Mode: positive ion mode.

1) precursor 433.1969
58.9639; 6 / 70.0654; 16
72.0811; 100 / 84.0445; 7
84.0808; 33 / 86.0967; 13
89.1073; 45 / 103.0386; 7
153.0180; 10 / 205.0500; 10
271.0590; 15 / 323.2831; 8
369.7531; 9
Ranked ion formulas (unconfirmed): C22H29N2O7+ 0.26. Fragments with one fitting formula: 103.0386 C4H7O3+, 89.1073 C4H13N2+, 86.0967 C5H12N+, 84.0808 C5H10N+, 84.0445 C4H6NO+, 72.0811 C4H10N+, 70.0654 C4H8N+. Possible markers: 84.0808 (lysine or pipecolate immonium), 70.0654 (proline immonium). Observed at 151 s.

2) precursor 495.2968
50.0609; 4 / 70.0653; 14 [C4H8N+]
72.0812; 10 [C4H10N+] / 84.0807; 32 [C5H10N+]
86.0965; 7 [C5H12N+] / 98.0960; 5 [C6H12N+]
99.1280; 5 / 100.0756; 22 [C5H10NO+]
110.0710; 8 [C5H8N3+] / 112.1120; 25 [C7H14N+]
122.0142; 6 / 150.0584; 13
155.1183; 10 [C8H15N2O+] / 213.0903; 6 [C14H13O2+]
276.2362; 6 / 360.9435; 7
376.4395; 6 / 382.4360; 6
466.2702; 24 [C27H36N3O4+ (loss of CH3N)] / 495.2970; 100 [precursor]
C28H39N4O4+; most likely C28H38N4O4 as [M+H]+. No structure assigned. Confidence 0.85. Observed at 150 s.
Structure candidates for C28H38N4O4 [M+H]+, most likely first: O=C1CC2NCCCNCCCCN(CCCN1)C(=O)CCc1ccc(O)c(c1)Oc1ccc2cc1 (in silico): 0.13; O=C1CC(c2ccc(O)cc2)NCCCNCCCCN(C(=O)C=Cc2ccc(O)cc2)CCCN1: 0.03; not listed: 0.84

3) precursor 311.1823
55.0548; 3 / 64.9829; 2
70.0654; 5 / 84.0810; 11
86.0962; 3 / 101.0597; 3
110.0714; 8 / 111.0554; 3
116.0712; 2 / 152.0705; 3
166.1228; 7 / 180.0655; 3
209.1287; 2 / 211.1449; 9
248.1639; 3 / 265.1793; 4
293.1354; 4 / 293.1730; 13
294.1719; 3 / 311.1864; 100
Losses from the precursor: H2O to 293.1730. Fragments with one fitting formula: 111.0554 C5H7N2O+, 110.0714 C5H8N3+, 101.0597 C5H9O2+, 86.0962 C5H12N+, 84.0810 C5H10N+, 70.0654 C4H8N+. Possible markers: 110.0714 (histidine immonium), 86.0962 (leucine or isoleucine immonium), 84.0810 (lysine or pipecolate immonium). Observed at 151 s.

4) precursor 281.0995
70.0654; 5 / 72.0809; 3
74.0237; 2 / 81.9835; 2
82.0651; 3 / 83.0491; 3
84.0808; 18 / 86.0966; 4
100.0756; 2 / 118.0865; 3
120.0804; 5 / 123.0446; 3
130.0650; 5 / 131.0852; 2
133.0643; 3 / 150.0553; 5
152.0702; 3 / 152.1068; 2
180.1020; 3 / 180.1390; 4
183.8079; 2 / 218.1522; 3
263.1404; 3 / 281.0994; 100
Fragments with one fitting formula: 152.0702 C8H10NO2+, 131.0852 C10H11+, 130.0650 C9H8N+, 123.0446 C7H7O2+, 120.0804 C8H10N+, 118.0865 C5H12NO2+, 100.0756 C5H10NO+, 86.0966 C5H12N+, 84.0808 C5H10N+, 83.0491 C5H7O+, 82.0651 C5H8N+, 74.0237 C2H4NO2+, 72.0809 C4H10N+, 70.0654 C4H8N+. Possible markers: 130.0650 (indole methylene), 120.0804 (phenylalanine immonium), 86.0966 (leucine or isoleucine immonium). Observed at 150 s.

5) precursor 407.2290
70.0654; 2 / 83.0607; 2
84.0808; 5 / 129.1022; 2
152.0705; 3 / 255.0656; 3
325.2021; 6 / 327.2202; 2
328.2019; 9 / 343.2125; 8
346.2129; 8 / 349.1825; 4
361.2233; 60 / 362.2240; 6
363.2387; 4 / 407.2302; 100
Ranked ion formulas (unconfirmed): C20H31N4O5+ 0.30. Losses from the precursor: CH2O2 to 361.2233, CH2O2 + H2O to 343.2125. Fragments with one fitting formula: 84.0808 C5H10N+. Observed at 149 s.

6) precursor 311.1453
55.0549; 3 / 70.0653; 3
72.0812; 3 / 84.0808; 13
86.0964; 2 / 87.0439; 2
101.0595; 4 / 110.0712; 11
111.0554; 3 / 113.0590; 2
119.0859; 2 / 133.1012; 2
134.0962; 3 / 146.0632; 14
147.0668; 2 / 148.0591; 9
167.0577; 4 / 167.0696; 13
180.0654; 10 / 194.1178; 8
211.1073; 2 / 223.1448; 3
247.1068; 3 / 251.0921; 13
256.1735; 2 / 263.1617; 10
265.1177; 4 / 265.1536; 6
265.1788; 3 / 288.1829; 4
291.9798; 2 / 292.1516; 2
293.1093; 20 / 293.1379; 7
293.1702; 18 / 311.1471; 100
Fragments with one fitting formula: 133.1012 C10H13+, 119.0859 C9H11+, 111.0554 C5H7N2O+, 110.0712 C5H8N3+, 101.0595 C5H9O2+, 87.0439 C4H7O2+, 86.0964 C5H12N+, 84.0808 C5H10N+, 72.0812 C4H10N+, 70.0653 C4H8N+. Possible markers: 110.0712 (histidine immonium), 84.0808 (lysine or pipecolate immonium). Observed at 153 s.

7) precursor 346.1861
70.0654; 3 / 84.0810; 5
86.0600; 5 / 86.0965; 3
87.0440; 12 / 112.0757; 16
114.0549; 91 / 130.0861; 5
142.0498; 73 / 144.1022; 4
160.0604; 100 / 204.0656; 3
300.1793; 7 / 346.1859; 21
Fragments with one fitting formula: 160.0604 C6H10NO4+, 142.0498 C6H8NO3+, 130.0861 C6H12NO2+, 114.0549 C5H8NO2+, 112.0757 C6H10NO+, 87.0440 C4H7O2+, 86.0600 C4H8NO+. Observed at 153 s.

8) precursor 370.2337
83.0604; 2 [C4H7N2+] / 84.0809; 5 [C5H10N+]
95.0602; 7 [C5H7N2+] / 110.0713; 52 [C5H8N3+]
112.0872; 4 [C5H10N3+] / 156.0768; 21 [C6H10N3O2+]
324.2277; 22 [C17H30N3O3+ (loss of CH2O2)] / 370.2334; 100 [precursor]
Ion formula probably C18H32N3O5+. Likely class: Carboxylic acids and derivatives. Confidence 0.84. Observed at 154 s.

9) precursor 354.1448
55.0547; 4 / 70.0655; 15 [C4H8N+]
72.0810; 6 [C4H10N+] / 84.0808; 29 [C5H10N+]
86.0965; 8 [C5H12N+] / 103.0390; 6 [C4H7O3+]
110.0712; 5 [C5H8N3+] / 120.0813; 4
129.1022; 4 [C6H13N2O+] / 130.0652; 77 [C9H8N+]
134.0604; 12 [C8H8NO+] / 136.0759; 12 [C8H10NO+]
149.0318; 3 / 150.0549; 97 [C8H8NO2+]
152.0705; 100 [C8H10NO2+] / 159.0919; 18 [C10H11N2+]
161.0705; 3 / 163.0867; 50 [C9H11N2O+]
181.0973; 21 [C9H13N2O2+] / 188.0711; 5 [C11H10NO2+]
207.0767; 21 [C10H11N2O3+] / 225.0871; 71 [C10H13N2O4+]
237.0869; 4 [C11H13N2O4+] / 249.1012; 25 [C16H13N2O+]
263.1182; 6 [C17H15N2O+ (loss of C2H5NO3)] / 267.1131; 21 [C16H15N2O2+ (loss of C3H5NO2)]
275.1173; 39 [C18H15N2O+ (loss of CH5NO3)] / 280.1188; 4
281.1281; 76 [C17H17N2O2+ (loss of C2H3NO2)] / 292.1440; 29 [C18H18N3O+ (loss of CH2O3)]
293.1281; 26 [C18H17N2O2+ (loss of CH3NO2)] / 310.1544; 32 [C18H20N3O2+ (loss of CO2)]
336.1822; 4 / 337.2095; 4
344.2181; 4 / 354.1472; 23 [precursor]
C19H20N3O4+; most likely C19H19N3O4 as [M+H]+. No structure assigned. Confidence 0.86. Observed at 152 s.
Structure candidates for C19H19N3O4 [M+H]+, most likely first: Cc1ncc(CO)c(C2NC(C(=O)O)Cc3c2[nH]c2ccccc32)c1O: 0.46; Cc1ncc(CO)c(C=NC(Cc2c[nH]c3ccccc23)C(=O)O)c1O: 0.09; O=C(O)C1=CC(=CC=NC(Cc2c[nH]c3ccccc23)C(=O)O)CCN1: 0.03; not listed: 0.42

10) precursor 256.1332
55.0548; 17 [C4H7+] / 57.0340; 4 [C3H5O+]
59.0493; 5 [C3H7O+] / 69.0339; 20 [C4H5O+]
70.0656; 10 [C4H8N+] / 72.0813; 5 [C4H10N+]
83.0492; 9 [C5H7O+] / 84.0809; 28 [C5H10N+]
86.0965; 7 [C5H12N+] / 101.0598; 30 [C5H9O2+]
105.0697; 5 [C8H9+] / 112.0756; 39 [C6H10NO+]
137.0540; 4 / 140.0702; 25 [C7H10NO2+]
156.0809; 97 [C11H10N+] / 232.9278; 6
238.1796; 7 / 239.9115; 5
256.1327; 100 [precursor]
C16H18NO2+; most likely C16H18NO2 as [M]+. No structure assigned. Likely class: Pyridines and derivatives. Confidence 0.89. Observed at 149 s.
Structure candidates for C16H18NO2 [M]+, most likely first: O=C(O)CCCC[n+]1ccc(-c2ccccc2)cc1 (in silico): 0.18; O=C(O)CCCC[n+]1cccc(-c2ccccc2)c1 (in silico): 0.03; not listed: 0.79

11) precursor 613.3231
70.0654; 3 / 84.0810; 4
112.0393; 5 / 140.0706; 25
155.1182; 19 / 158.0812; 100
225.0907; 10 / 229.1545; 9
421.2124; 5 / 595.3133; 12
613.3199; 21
Ranked ion formulas (unconfirmed): C35H46N2NaO6+ 0.39; C32H45N4O8+ 0.09. Losses from the precursor: H2O to 595.3133. Fragments with one fitting formula: 158.0812 C7H12NO3+, 155.1182 C8H15N2O+, 140.0706 C7H10NO2+. Observed at 152 s.

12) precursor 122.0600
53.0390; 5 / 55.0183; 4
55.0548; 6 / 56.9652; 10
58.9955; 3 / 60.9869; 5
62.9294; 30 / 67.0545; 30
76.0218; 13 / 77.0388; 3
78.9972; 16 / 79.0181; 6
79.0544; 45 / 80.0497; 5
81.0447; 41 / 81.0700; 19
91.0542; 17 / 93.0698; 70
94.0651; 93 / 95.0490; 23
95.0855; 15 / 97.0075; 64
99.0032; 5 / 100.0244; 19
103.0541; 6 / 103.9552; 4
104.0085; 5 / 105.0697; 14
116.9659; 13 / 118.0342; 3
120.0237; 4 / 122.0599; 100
Ion formula C7H8NO+; adduct and structure open. Observed at 153 s.

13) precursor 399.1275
67.0547; 2 [C5H7+] / 70.0654; 8 [C4H8N+]
71.0494; 14 [C4H7O+] / 72.0811; 3 [C4H10N+]
75.9942; 2 / 84.0810; 14 [C5H10N+]
86.0966; 11 [C5H12N+] / 95.0607; 2 [C5H7N2+]
110.0711; 22 [C5H8N3+] / 111.0554; 4 [C5H7N2O+]
116.0706; 3 [C5H10NO2+] / 124.1261; 2
129.1019; 2 [C6H13N2O+] / 134.0599; 3 [C8H8NO+]
148.0763; 3 [C9H10NO+] / 150.0551; 3 [C8H8NO2+]
156.0773; 10 / 157.0601; 13 [C6H9N2O3+]
166.0863; 8 [C9H12NO2+] / 178.0502; 9 [C9H8NO3+]
179.0341; 3 / 182.0446; 2 [C8H8NO4+]
195.0760; 2 [C9H11N2O3+] / 196.0609; 2 [C9H10NO4+]
238.0717; 3 [C11H12NO5+] / 279.0850; 8 [C13H12N4NaO2+]
284.1976; 2 / 352.2227; 13
353.2267; 3 / 356.1206; 3 [C16H19N3NaO5+ (loss of HNCO)]
385.6617; 2 / 399.1279; 100 [precursor]
Likely Riboflavin, Cc1cc2nc3c(=O)[nH]c(=O)nc-3n(CC(O)C(O)C(O)CO)c2cc1C (C17H20N4O6, [M+Na]+). This scan alone may not settle the call. Confidence 0.76. Observed at 150 s.
Structure candidates for C17H20N4O6 [M+Na]+, most likely first: Riboflavin, Cc1cc2nc3c(=O)[nH]c(=O)nc-3n(CC(O)C(O)C(O)CO)c2cc1C: 0.76; not listed: 0.24

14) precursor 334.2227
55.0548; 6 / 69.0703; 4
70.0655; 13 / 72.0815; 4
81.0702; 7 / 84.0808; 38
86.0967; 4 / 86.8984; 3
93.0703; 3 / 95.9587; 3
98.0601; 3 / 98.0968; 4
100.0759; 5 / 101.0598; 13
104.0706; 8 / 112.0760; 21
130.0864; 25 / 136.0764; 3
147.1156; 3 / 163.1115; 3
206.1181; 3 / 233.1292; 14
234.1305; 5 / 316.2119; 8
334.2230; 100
Ranked ion formulas (unconfirmed): C16H32NO6+ 0.83. If right, neutral C16H31NO6, [M+H]+. If C16H32NO6+: fragments: 316.2119 C16H30NO5+, 163.1115 C11H15O+, 136.0764 C8H10NO+, 130.0864 C6H12NO2+, 112.0760 C6H10NO+, 104.0706 C4H10NO2+, 101.0598 C5H9O2+, 100.0759 C5H10NO+, 98.0968 C6H12N+, 98.0601 C5H8NO+, 93.0703 C7H9+, 86.0967 C5H12N+, 84.0808 C5H10N+, 81.0702 C6H9+, 72.0815 C4H10N+, 70.0655 C4H8N+, 69.0703 C5H9+, 55.0548 C4H7+. Losses from the precursor: H2O to 316.2119. Observed at 152 s.

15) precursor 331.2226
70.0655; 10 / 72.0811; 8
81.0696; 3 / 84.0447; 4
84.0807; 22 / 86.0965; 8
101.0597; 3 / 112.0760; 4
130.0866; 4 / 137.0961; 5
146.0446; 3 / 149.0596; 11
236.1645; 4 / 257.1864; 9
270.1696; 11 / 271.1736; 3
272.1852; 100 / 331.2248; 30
Ranked ion formulas (unconfirmed): C16H31N2O5+ 0.62. If right, neutral C16H30N2O5, [M+H]+. If C16H31N2O5+: peaks explained: 272.1852 C14H26NO4+, 270.1696 C14H24NO4+, 257.1864 C13H25N2O3+, 149.0596 C9H9O2+, 137.0961 C9H13O+, 86.0965 C5H12N+, 84.0807 C5H10N+, 72.0811 C4H10N+, 70.0655 C4H8N+. Observed at 150 s.

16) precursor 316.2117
70.0654; 14 [C4H8N+] / 84.0807; 10 [C5H10N+]
86.0965; 6 [C5H12N+] / 100.0756; 7 [C5H10NO+]
101.0598; 5 [C5H9O2+] / 123.0439; 5 [C7H7O2+]
123.0802; 16 [C8H11O+] / 222.1486; 10 [C13H20NO2+ (loss of C3H10O3)]
258.1695; 100 [C13H24NO4+ (loss of C3H6O)] / 259.1729; 8
316.2115; 25 [precursor]
Ion formula probably C16H30NO5+. Confidence 0.66. Observed at 152 s.

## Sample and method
Species: Mus musculus
Instrument: Q Exactive
Study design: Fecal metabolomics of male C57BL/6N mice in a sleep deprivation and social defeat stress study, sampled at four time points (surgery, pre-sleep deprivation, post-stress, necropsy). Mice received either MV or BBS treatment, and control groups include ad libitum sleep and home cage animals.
Run details: time: surgery; latitude and longitude as deposited: 42.06 N, 87.67 W; strain: C57BL/6N; treatment: BBS (control); material: stool; extract: methanol-water (1:1); sleep: ad libitum; method: C18 reverse phase, positive mode, Q Exactive
Data set: ONR Primary - Stool
Tags: sleep, GNPS, ONR, Stool, Metabolomics
Accession: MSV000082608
